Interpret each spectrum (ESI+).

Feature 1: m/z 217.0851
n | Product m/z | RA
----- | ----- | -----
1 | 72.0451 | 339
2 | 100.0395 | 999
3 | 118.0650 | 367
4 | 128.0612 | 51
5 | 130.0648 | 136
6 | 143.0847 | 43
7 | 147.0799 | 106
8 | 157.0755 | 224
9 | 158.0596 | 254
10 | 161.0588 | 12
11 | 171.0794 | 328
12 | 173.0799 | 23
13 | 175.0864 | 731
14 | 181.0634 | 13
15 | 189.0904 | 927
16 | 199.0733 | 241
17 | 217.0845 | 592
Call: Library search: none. No confident formula. Neutral losses: H2O to 199.0733, CO to 189.0904, CH2O2 to 171.0794. Fragments with one fitting formula: 157.0755 C10H9N2+, 72.0451 C3H6NO+. tR 16.8 min.

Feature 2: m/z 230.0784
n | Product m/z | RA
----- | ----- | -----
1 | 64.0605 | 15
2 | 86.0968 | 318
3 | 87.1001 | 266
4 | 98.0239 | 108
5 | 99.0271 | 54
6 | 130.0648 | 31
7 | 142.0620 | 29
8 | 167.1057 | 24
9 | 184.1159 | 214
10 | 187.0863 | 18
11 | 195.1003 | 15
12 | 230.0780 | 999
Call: Tentative composition C11H13NNaO3+. tR 16.8 min.

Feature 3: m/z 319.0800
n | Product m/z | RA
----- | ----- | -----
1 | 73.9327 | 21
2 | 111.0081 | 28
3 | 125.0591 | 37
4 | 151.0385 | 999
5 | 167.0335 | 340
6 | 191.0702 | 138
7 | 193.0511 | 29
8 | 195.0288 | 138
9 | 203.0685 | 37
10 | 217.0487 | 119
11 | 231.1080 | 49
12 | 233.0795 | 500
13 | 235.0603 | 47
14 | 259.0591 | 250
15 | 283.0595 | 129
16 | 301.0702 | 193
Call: [M+H]+ of C16H14O7, probably SEK-4b, Cc1cc(O)cc2c1C(=O)CC(O)(Cc1cc(O)cc(=O)o1)O2. Estimated probability 0.79. tR 16.8 min.
Structure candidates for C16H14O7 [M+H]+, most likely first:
SEK-4b, Cc1cc(O)cc2c1C(=O)CC(O)(Cc1cc(O)cc(=O)o1)O2, p=0.79
Cc1cc(O)cc2oc(CC(=O)CC(=O)CC(=O)O)cc(=O)c12, p=0.04
not listed, p=0.17
Annotated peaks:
151.0385 = C8H7O3+ loss of C8H8O4
167.0335 = C8H7O4+ loss of C8H8O3
191.0702 = C11H11O3+ loss of C5H4O4
195.0288 = C9H7O5+ loss of C7H8O2
217.0487 = C12H9O4+ loss of C4H6O3
233.0795 = C13H13O4+ loss of C3H2O3
235.0603 = C12H11O5+ loss of C4H4O2
259.0591 = C14H11O5+ loss of C2H4O2
283.0595 = C16H11O5+ loss of 2 H2O
301.0702 = C16H13O6+ loss of H2O

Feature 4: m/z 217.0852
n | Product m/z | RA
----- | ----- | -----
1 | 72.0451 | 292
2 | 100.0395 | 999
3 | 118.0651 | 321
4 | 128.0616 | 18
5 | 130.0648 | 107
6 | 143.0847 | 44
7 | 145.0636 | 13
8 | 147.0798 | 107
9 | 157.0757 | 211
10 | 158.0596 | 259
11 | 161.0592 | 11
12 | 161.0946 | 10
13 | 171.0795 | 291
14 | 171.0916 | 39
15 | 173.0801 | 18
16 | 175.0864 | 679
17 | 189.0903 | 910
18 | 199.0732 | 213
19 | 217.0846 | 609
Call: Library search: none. No confident formula. Neutral losses: H2O to 199.0732, CO to 189.0903, CH2O2 to 171.0795. Fragments with one fitting formula: 157.0757 C10H9N2+, 72.0451 C3H6NO+. tR 16.8 min.

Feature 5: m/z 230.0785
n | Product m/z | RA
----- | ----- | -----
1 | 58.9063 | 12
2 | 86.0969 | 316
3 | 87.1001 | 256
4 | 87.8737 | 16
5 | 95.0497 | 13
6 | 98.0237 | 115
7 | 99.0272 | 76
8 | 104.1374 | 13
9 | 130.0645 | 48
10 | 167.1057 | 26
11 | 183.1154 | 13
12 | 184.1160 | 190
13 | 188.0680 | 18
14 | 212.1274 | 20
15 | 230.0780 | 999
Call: Tentative composition C11H13NNaO3+. tR 16.8 min.

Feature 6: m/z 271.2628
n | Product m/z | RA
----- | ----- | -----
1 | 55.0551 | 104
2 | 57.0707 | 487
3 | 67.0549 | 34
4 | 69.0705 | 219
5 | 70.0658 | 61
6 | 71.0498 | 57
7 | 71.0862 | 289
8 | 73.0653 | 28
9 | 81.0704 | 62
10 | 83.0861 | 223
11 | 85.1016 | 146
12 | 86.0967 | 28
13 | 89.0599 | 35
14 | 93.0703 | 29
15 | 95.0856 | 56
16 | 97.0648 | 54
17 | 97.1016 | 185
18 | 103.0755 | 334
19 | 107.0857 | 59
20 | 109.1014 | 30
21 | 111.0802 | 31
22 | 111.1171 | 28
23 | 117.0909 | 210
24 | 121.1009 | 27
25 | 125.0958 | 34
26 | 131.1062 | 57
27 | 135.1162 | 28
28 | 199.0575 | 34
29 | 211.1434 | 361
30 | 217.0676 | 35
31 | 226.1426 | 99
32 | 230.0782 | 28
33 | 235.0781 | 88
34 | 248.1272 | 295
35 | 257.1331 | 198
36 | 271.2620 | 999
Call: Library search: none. No confident formula. Fragments with one fitting formula: 111.1171 C8H15+, 103.0755 C5H11O2+, 97.1016 C7H13+, 89.0599 C4H9O2+, 85.1016 C6H13+, 83.0861 C6H11+, 73.0653 C4H9O+, 71.0862 C5H11+, 71.0498 C4H7O+, 70.0658 C4H8N+, 69.0705 C5H9+, 67.0549 C5H7+, 55.0551 C4H7+. tR 16.8 min.

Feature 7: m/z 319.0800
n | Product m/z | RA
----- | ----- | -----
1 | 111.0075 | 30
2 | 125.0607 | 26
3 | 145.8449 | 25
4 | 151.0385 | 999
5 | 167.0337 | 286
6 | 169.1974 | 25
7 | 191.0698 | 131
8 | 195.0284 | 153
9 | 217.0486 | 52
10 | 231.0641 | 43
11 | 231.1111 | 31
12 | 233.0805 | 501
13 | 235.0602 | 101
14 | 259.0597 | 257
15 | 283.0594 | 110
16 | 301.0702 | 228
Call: [M+H]+ of C16H14O7, probably SEK-4b, Cc1cc(O)cc2c1C(=O)CC(O)(Cc1cc(O)cc(=O)o1)O2. Estimated probability 0.79. tR 16.9 min.
Structure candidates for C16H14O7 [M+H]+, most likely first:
SEK-4b, Cc1cc(O)cc2c1C(=O)CC(O)(Cc1cc(O)cc(=O)o1)O2, p=0.79
Cc1cc(O)cc2oc(CC(=O)CC(=O)CC(=O)O)cc(=O)c12, p=0.04
not listed, p=0.17
Annotated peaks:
151.0385 = C8H7O3+ loss of C8H8O4
167.0337 = C8H7O4+ loss of C8H8O3
191.0698 = C11H11O3+ loss of C5H4O4
195.0284 = C9H7O5+ loss of C7H8O2
217.0486 = C12H9O4+ loss of C4H6O3
231.0641 = C13H11O4+ loss of C3H4O3
233.0805 = C13H13O4+ loss of C3H2O3
235.0602 = C12H11O5+ loss of C4H4O2
259.0597 = C14H11O5+ loss of C2H4O2
283.0594 = C16H11O5+ loss of 2 H2O
301.0702 = C16H13O6+ loss of H2O

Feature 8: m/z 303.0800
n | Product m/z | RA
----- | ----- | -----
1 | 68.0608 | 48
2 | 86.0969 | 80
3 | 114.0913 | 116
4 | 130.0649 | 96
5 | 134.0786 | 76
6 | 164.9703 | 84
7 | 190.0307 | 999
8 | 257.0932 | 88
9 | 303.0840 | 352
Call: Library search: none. Candidate ion formulas, none certain: C15H15N2O3S+ 0.63. The first would be C15H14N2O3S as [M+H]+. Assuming C15H15N2O3S+: fragments: 190.0307 C10H8NOS+, 130.0649 C9H8N+. tR 16.9 min.

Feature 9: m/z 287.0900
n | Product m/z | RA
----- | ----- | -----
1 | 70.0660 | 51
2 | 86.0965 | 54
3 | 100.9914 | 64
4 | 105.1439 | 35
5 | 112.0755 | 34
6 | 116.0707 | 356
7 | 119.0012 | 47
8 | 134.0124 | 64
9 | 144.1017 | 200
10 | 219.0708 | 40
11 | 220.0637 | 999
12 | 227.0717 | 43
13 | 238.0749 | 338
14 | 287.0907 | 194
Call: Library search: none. No confident formula. Fragments with one fitting formula: 144.1017 C7H14NO2+, 116.0707 C5H10NO2+, 86.0965 C5H12N+. tR 16.9 min.

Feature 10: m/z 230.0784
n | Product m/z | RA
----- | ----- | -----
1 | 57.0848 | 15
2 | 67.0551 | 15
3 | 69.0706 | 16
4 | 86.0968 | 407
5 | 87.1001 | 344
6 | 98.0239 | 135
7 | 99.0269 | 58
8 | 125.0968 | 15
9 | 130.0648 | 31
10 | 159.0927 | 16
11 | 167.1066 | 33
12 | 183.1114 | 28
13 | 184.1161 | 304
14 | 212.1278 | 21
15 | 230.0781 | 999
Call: Tentative composition C11H13NNaO3+. tR 16.9 min.

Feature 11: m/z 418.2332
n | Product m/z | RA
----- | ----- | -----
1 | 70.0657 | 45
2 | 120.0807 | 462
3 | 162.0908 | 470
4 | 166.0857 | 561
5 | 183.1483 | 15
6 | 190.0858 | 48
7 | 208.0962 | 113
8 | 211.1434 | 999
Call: Ion C22H32N3O5+, likely [M+H]+ of C22H31N3O5; structure open. Estimated probability 0.85. tR 16.9 min.
Annotated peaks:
70.0657 = C4H8N+
120.0807 = C8H10N+
162.0908 = C10H12NO+
166.0857 = C9H12NO2+
190.0858 = C11H12NO2+
208.0962 = C11H14NO3+
211.1434 = C11H19N2O2+

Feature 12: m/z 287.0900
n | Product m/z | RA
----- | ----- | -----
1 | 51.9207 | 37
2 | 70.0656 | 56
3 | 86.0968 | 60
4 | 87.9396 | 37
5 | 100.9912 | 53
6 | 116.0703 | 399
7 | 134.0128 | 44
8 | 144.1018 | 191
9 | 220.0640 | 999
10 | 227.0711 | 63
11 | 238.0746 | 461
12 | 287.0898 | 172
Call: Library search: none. No confident formula. Fragments with one fitting formula: 144.1018 C7H14NO2+, 116.0703 C5H10NO2+, 86.0968 C5H12N+, 70.0656 C4H8N+. tR 16.9 min.

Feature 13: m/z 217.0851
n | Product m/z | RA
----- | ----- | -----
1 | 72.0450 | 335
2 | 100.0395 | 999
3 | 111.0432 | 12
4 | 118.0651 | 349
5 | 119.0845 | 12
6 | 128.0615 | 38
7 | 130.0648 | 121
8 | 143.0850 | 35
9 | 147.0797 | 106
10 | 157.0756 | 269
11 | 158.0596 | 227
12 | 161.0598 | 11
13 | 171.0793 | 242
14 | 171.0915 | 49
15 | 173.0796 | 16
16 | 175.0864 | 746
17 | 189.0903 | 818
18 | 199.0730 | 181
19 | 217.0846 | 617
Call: Tentative composition C13H13O3+. This spectrum alone may not be enough to confirm it. Much of the strong signal is not assigned to this ion. tR 16.9 min.

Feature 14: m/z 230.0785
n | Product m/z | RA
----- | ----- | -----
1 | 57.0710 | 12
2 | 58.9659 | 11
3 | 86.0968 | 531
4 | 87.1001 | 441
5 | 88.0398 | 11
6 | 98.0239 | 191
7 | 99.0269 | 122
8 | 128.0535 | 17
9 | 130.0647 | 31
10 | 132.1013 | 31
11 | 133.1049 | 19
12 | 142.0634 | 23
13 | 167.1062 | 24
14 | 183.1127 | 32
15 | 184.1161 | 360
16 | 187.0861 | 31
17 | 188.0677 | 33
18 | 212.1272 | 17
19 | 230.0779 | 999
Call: Tentative composition C11H13NNaO3+. tR 16.9 min.

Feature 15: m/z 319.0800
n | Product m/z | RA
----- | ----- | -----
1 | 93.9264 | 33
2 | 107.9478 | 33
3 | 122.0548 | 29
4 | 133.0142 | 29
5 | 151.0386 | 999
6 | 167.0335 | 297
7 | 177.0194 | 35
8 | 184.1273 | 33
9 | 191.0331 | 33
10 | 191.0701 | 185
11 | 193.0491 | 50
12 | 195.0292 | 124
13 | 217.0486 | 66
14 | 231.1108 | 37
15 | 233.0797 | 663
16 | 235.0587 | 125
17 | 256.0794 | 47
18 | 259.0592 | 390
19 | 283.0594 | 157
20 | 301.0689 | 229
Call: [M+H]+ of C16H14O7, probably SEK-4b, Cc1cc(O)cc2c1C(=O)CC(O)(Cc1cc(O)cc(=O)o1)O2. Estimated probability 0.79. tR 16.9 min.
Structure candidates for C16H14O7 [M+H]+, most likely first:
SEK-4b, Cc1cc(O)cc2c1C(=O)CC(O)(Cc1cc(O)cc(=O)o1)O2, p=0.79
Cc1cc(O)cc2oc(CC(=O)CC(=O)CC(=O)O)cc(=O)c12, p=0.04
not listed, p=0.17
Annotated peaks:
151.0386 = C8H7O3+ loss of C8H8O4
167.0335 = C8H7O4+ loss of C8H8O3
191.0701 = C11H11O3+ loss of C5H4O4
193.0491 = C10H9O4+ loss of C6H6O3
195.0292 = C9H7O5+ loss of C7H8O2
217.0486 = C12H9O4+ loss of C4H6O3
233.0797 = C13H13O4+ loss of C3H2O3
235.0587 = C12H11O5+ loss of C4H4O2
259.0592 = C14H11O5+ loss of C2H4O2
283.0594 = C16H11O5+ loss of 2 H2O
301.0689 = C16H13O6+ loss of H2O

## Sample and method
Organism or sample type: Streptomyces coelicolor
Instrument: Diones UltiMate 3000
Preparation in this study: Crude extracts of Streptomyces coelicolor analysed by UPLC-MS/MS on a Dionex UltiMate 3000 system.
Project: Streptomyces data August 2019
